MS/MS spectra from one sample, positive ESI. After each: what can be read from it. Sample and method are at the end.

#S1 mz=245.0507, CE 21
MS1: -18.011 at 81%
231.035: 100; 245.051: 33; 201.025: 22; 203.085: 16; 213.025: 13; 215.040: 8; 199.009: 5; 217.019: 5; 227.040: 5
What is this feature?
Losses from the precursor: CH4O to 213.025. Ranked ion formulas (unconfirmed): C10H14ClN2OS+ (score 0.63, explains 73%). Top candidate: [M+H]+ of C10H13ClN2OS. If C10H14ClN2OS+: peaks explained: 231.035 C9H12ClN2OS+, 227.040 C10H12ClN2S+, 215.040 C9H12ClN2S+, 213.025 C9H10ClN2S+, 201.025 C8H10ClN2S+, 199.009 C8H8ClN2S+. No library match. tR 2.4 min.

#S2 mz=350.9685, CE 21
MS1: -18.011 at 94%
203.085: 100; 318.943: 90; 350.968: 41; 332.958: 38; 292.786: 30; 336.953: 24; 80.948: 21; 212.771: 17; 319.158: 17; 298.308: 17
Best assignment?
Losses from the precursor: H2O to 332.958, CH4O to 318.943. Formula: undetermined. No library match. tR 2.4 min.

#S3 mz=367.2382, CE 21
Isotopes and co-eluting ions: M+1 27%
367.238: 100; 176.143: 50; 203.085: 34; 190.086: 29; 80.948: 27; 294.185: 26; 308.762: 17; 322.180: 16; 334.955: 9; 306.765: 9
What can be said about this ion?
Tentatively 2-Benzyl-2-dimethylamino-1-(4-morpholinophenyl)-1-butanone, CCC(Cc1ccccc1)(C(=O)c1ccc(N2CCOCC2)cc1)N(C)C (C23H30N2O2, [M+H]+). tR 2.4 min.

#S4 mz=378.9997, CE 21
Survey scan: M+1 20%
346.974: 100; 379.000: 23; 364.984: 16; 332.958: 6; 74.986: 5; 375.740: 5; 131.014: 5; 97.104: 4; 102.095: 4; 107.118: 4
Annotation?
Reads as inorganic or metal-containing ion. Confidence 0.80. tR 2.4 min.

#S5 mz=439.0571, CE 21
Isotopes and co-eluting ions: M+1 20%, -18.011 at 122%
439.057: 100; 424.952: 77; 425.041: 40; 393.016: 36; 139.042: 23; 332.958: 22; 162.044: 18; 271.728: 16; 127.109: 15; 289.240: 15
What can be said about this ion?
Reads as inorganic or metal-containing ion. A better scan would help confirm this. Confidence 0.78. tR 2.4 min.

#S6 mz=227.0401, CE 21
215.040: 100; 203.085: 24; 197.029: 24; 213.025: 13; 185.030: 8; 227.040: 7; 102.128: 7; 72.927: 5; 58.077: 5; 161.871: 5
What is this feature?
Losses from the precursor: CH2O to 197.029. Ranked ion formulas (unconfirmed): C7H15O4S2+ (score 0.13, explains 49%). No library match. tR 2.4 min.

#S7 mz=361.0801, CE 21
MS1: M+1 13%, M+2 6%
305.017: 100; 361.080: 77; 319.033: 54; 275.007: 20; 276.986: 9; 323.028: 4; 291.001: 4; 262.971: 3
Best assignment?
Reads as metal adduct ion. Confidence 0.75. tR 2.5 min.

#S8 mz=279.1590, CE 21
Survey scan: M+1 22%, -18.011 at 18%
149.023: 100 C8H5O3+; 167.034: 38 C8H7O4+; 279.159: 33 C16H23O4+ precursor; 223.075: 17; 202.090: 16; 164.920: 16; 251.071: 12; 57.070: 11 C4H9+; 50.977: 11; 96.877: 10
What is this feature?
Ion C16H23O4+, likely [M+H]+ of C16H22O4; structure open. Class: Benzene and substituted derivatives. A better scan would help confirm this. Confidence 0.93. tR 2.4 min.
Chance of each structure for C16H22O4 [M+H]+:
  0.30 Dibutyl phthalate, CCCCOC(=O)c1ccccc1C(=O)OCCCC
  0.14 Diisobutyl phthalate, CC(C)COC(=O)c1ccccc1C(=O)OCC(C)C
  0.56 other

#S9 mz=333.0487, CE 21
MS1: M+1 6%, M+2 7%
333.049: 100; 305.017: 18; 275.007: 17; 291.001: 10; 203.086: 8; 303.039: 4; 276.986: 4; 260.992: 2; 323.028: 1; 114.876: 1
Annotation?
Reads as metal adduct ion. Confidence 0.61. tR 2.4 min.

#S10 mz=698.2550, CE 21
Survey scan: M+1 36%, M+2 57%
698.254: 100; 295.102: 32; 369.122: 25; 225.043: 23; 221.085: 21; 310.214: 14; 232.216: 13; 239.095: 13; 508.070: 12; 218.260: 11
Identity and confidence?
Reads as siloxane background ion. A better scan would help confirm this. Confidence 0.93. tR 2.4 min.

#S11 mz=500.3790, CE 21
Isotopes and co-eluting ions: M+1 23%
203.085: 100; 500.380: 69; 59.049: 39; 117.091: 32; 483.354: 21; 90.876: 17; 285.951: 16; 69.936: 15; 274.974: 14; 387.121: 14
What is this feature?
The ion is C24H54NO9+. A better scan would help confirm this. tR 2.4 min.

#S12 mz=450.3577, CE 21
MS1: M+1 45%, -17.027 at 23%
60.081: 100 C3H10N+; 88.112: 17 C5H14N+; 333.957: 14; 370.244: 11; 94.871: 11; 143.995: 10
Which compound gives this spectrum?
Best ion formula, uncertain: C27H48NO4+. Confidence 0.81. tR 2.4 min.

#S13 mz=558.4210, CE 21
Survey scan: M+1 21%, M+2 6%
558.421: 100 C27H60NO10+ precursor; 59.049: 40 C3H7O+; 117.091: 32 C6H13O2+; 175.133: 23 C9H19O3+; 203.085: 22; 541.394: 18 C27H57O10+; 512.948: 10; 233.174: 9 C12H25O4+; 115.075: 5 C6H11O2+; 324.737: 5
What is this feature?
[M+NH4]+ of C27H56O10, probably PPG (9), CC(O)COC(C)COC(C)COC(C)COC(C)COC(C)COC(C)COC(C)COC(C)CO. Class: Organooxygen compounds. Confidence 0.83. tR 2.4 min.
Chance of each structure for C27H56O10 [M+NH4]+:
  0.83 PPG (9), CC(O)COC(C)COC(C)COC(C)COC(C)COC(C)COC(C)COC(C)COC(C)CO
  0.17 other

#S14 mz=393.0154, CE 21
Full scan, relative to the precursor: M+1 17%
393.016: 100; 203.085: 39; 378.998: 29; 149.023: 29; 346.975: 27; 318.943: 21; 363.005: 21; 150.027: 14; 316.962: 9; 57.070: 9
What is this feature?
Losses from the precursor: CH2O to 363.005. Formula: undetermined. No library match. tR 2.4 min.

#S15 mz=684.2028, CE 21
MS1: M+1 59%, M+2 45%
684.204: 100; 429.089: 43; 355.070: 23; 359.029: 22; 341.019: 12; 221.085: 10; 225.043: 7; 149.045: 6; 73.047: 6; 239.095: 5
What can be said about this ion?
Reads as siloxane background ion. Confidence 0.95. tR 2.4 min.

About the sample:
Source: Homo sapiens; human cytomegalovirus
Mass spectrometer: Thermo Orbitrap Exploris 240
Treatment: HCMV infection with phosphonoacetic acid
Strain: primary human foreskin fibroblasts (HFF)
Time: 72 hours post infection
Dose: 100 ug/mL
Method: positive mode, reversed phase C18
Material: cultured primary fibroblast cells
Dataset: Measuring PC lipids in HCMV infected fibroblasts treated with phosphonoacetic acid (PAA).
